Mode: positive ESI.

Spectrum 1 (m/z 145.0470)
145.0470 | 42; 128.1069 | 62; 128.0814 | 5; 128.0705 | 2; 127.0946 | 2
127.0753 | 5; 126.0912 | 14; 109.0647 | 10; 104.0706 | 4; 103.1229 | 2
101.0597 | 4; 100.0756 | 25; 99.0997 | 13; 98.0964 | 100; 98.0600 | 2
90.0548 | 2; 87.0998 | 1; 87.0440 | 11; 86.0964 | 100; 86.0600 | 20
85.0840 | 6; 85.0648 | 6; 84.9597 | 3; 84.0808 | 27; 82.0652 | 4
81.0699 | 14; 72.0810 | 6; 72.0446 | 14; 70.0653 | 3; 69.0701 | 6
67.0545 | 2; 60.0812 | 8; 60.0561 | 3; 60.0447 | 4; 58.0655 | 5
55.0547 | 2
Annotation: Low-mass fragments fit 72.0446 C3H6NO+. Elutes at 19 s.

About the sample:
Source: Homo sapiens
Instrument: Q Exactive
Study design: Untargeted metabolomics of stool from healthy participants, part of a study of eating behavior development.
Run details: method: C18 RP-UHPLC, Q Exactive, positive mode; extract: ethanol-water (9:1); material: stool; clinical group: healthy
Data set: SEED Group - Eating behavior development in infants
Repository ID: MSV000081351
